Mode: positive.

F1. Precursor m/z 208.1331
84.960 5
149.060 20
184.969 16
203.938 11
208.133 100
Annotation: Ion formula probably C12H18NO2+. Elutes at 145 s.

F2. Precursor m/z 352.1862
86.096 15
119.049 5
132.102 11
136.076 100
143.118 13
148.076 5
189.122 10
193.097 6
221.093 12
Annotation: Main product ions: 221.093 C11H13N2O3+, 189.122 C8H17N2O3+, 143.118 C7H15N2O+, 136.076 C8H10NO+, 132.102 C6H14NO2+, 86.096 C5H12N+. [M+H]+ of C17H25N3O5; a weak lead is Tyr-Gly-Leu, CC(C)CC(NC(=O)CNC(=O)C(N)Cc1ccc(O)cc1)C(=O)O or something close to it. Confidence 0.52. Elutes at 148 s.
Possible structures for C17H25N3O5 [M+H]+ (probability): Tyr-Gly-Leu, CC(C)CC(NC(=O)CNC(=O)C(N)Cc1ccc(O)cc1)C(=O)O: 0.24 | Tyr-Gly-Ile, CCC(C)C(NC(=O)CNC(=O)C(N)Cc1ccc(O)cc1)C(=O)O: 0.07 | none of these: 0.69

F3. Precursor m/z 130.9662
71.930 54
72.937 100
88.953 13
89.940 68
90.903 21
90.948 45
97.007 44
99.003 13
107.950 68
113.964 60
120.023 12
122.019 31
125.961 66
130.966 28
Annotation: Reads as iron adduct ion (FeC2H5NO2+). Confidence 0.97. Elutes at 150 s.

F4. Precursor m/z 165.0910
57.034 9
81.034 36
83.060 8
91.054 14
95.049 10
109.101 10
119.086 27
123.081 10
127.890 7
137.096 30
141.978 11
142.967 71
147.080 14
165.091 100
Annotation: Composition C10H13O2+; not identified further. Confidence 1.00. Elutes at 153 s.

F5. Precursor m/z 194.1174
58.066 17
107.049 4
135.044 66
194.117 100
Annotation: Peaks explained: 135.044 C8H7O2+, 107.049 C7H7O+, 58.066 C3H8N+. Tentatively (4-carboxyphenyl)methyl-trimethylazanium, C[N+](C)(C)Cc1ccc(C(=O)O)cc1 (C11H16NO2, [M]+). Confidence 0.58. Elutes at 155 s.
Possible structures for C11H16NO2 [M]+ (probability): (4-carboxyphenyl)methyl-trimethylazanium, C[N+](C)(C)Cc1ccc(C(=O)O)cc1: 0.58 | (3-carboxyphenyl)methyl-trimethylazanium, C[N+](C)(C)Cc1cccc(C(=O)O)c1: 0.06 | none of these: 0.36

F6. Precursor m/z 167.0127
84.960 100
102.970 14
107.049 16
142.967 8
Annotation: Reads as inorganic or metal-containing ion. Confidence 0.80. Elutes at 156 s.

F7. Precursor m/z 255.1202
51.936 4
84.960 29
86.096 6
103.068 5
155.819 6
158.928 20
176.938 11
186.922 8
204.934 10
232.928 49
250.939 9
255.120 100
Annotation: Reads as inorganic or metal-containing ion. Confidence 0.80. Elutes at 157 s.

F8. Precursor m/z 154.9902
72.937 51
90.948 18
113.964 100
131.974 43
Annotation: Reads as inorganic or metal-containing ion. Confidence 0.80. Elutes at 157 s.

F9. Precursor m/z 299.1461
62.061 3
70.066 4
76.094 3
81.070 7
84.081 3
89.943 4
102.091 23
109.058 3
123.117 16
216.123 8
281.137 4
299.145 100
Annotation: Neutral losses: H2O to 281.137. Fragments with one fitting formula: 123.117 C9H15+, 102.091 C5H12NO+, 84.081 C5H10N+, 81.070 C6H9+, 70.066 C4H8N+, 62.061 C2H8NO+. Elutes at 157 s.

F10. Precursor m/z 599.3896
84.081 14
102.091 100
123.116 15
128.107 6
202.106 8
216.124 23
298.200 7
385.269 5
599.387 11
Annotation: Tentative formulas, best first: C31H55N2O9+ (score 0.50, explains 78%). Under C31H55N2O9+: fragments: 216.124 C10H18NO4+, 102.091 C5H12NO+. Elutes at 158 s.

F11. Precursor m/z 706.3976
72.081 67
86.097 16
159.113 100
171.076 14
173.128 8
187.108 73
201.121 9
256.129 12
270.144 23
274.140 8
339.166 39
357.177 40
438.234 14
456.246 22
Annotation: Ion formula probably C30H56N7O12+. This scan alone may not settle the call. Confidence 0.73. Elutes at 159 s.
Possible structures for C30H55N7O12 [M+H]+ (probability): CC(C)CC(NC(=O)C(NC(=O)C(CO)NC(=O)C(NC(=O)C(NC(=O)C(N)CO)C(C)C)C(C)O)C(C)C)C(=O)NC(C(=O)O)C(C)O (in silico): 0.11 | none of these: 0.89

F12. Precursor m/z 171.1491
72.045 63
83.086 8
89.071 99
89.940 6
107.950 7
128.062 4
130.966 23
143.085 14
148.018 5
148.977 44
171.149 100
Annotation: Tentatively 3-Cyclohexyl-1,1-dimethylurea, CN(C)C(=O)NC1CCCCC1 (C9H18N2O, [M+H]+). Confidence 0.58. Elutes at 160 s.
Possible structures for C9H18N2O [M+H]+ (probability): 3-Cyclohexyl-1,1-dimethylurea, CN(C)C(=O)NC1CCCCC1: 0.58 | none of these: 0.42

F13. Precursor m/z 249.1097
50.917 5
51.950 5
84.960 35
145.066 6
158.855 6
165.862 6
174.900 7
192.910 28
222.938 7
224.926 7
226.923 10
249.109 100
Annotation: Reads as inorganic or metal-containing ion. Confidence 0.80. Elutes at 160 s.

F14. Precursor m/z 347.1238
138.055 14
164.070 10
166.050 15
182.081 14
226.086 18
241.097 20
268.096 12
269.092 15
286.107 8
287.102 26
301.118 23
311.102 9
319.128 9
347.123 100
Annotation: Likely formula C17H18N2O6 ([M+H]+, ion C17H19N2O6+). Confidence 0.81. Elutes at 160 s.

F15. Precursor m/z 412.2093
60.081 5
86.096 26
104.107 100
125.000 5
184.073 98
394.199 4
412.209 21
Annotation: A weak lead: LPC 9:1;O, C17H34NO8P, [M+H]+. Confidence 0.76. Elutes at 160 s.

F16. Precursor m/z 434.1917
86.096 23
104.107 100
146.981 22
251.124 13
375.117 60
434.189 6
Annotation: A weak lead: LPC 9:1;O, C17H34NO8P, [M+Na]+. Confidence 0.51. Elutes at 162 s.

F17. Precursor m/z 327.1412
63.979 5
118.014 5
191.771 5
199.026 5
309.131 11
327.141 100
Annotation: Ion formula probably C14H24NaO7+. This scan alone may not settle the call. Confidence 0.79. Elutes at 162 s.

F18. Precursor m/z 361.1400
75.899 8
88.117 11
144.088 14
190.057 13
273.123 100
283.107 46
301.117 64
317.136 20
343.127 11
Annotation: Ion formula probably C18H21N2O6+. This scan alone may not settle the call. Confidence 0.90. Elutes at 172 s.

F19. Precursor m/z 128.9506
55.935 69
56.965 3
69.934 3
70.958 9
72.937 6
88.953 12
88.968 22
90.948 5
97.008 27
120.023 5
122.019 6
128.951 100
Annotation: Reads as inorganic or metal-containing ion. Confidence 0.80. Elutes at 174 s.

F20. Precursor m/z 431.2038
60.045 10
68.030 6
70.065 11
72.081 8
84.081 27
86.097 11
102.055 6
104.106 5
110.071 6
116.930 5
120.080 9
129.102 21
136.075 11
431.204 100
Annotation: Fragments with one fitting formula: 129.102 C6H13N2O+, 120.080 C8H10N+, 102.055 C4H8NO2+, 86.097 C5H12N+, 84.081 C5H10N+, 72.081 C4H10N+, 70.065 C4H8N+, 60.045 C2H6NO+. Elutes at 174 s.

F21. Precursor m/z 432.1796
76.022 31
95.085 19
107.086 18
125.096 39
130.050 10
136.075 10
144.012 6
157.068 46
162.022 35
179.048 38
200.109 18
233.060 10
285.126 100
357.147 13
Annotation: Likely formula C18H29N3O7S ([M+H]+, ion C18H30N3O7S+). Class: Carboxylic acids and derivatives. Confidence 0.88. Elutes at 176 s.

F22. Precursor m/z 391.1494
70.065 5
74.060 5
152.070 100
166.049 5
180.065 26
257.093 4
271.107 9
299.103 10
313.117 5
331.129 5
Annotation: Tentative formulas, best first: C19H23N2O7+ (score 0.79, explains 92%). The first would be C19H22N2O7 as [M+H]+. Fragments with one fitting formula: 152.070 C8H10NO2+. Elutes at 183 s.

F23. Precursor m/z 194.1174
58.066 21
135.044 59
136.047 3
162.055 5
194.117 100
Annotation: Peaks explained: 135.044 C8H7O2+, 58.066 C3H8N+. Tentatively (4-carboxyphenyl)methyl-trimethylazanium, C[N+](C)(C)Cc1ccc(C(=O)O)cc1 (C11H16NO2, [M]+). Confidence 0.57. Elutes at 186 s.
Possible structures for C11H16NO2 [M]+ (probability): (4-carboxyphenyl)methyl-trimethylazanium, C[N+](C)(C)Cc1ccc(C(=O)O)cc1: 0.57 | (3-carboxyphenyl)methyl-trimethylazanium, C[N+](C)(C)Cc1cccc(C(=O)O)c1: 0.06 | none of these: 0.37

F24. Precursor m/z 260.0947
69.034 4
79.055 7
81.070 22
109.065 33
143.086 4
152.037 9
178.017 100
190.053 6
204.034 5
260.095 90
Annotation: Tentative formulas, best first: C11H18NO4S+ (score 0.55, explains 76%). The first would be C11H17NO4S as [M+H]+. Under C11H18NO4S+: peaks explained: 190.053 C7H12NO3S+, 178.017 C5H8NO4S+, 152.037 C4H10NO3S+, 109.065 C7H9O+, 81.070 C6H9+, 79.055 C6H7+. Elutes at 186 s.

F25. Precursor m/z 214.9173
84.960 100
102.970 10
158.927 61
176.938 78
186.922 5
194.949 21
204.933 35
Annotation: Reads as inorganic or metal-containing ion. Confidence 0.80. Elutes at 188 s.

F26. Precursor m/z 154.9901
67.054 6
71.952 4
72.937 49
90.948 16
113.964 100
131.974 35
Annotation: Reads as inorganic or metal-containing ion. Confidence 0.80. Elutes at 189 s.

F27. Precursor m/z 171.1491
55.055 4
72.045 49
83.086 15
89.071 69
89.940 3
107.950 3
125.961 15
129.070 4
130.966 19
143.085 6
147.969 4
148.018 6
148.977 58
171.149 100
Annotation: Peaks explained: 89.071 C3H9N2O+, 83.086 C6H11+, 72.045 C3H6NO+, 55.055 C4H7+. Tentatively 3-Cyclohexyl-1,1-dimethylurea, CN(C)C(=O)NC1CCCCC1 (C9H18N2O, [M+H]+). Confidence 0.59. Elutes at 190 s.
Possible structures for C9H18N2O [M+H]+ (probability): 3-Cyclohexyl-1,1-dimethylurea, CN(C)C(=O)NC1CCCCC1: 0.59 | none of these: 0.41

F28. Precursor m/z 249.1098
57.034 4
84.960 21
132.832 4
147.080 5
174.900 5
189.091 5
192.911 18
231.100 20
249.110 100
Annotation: Ion formula probably C12H18NaO4+. This scan alone may not settle the call. Elutes at 191 s.

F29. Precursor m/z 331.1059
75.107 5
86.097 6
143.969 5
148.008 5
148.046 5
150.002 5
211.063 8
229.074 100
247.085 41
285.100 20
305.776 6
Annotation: Neutral losses: CH2O2 to 285.100. Fragments with one fitting formula: 86.097 C5H12N+. Elutes at 199 s.

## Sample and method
Organism: Mus musculus
Acquired on: Q Exactive
Preparation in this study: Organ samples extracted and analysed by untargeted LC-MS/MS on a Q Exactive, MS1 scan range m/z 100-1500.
Sex: female
Material: heart
Project: ABX 3D Mouse Plates 22-28
Keywords: 3DMouse
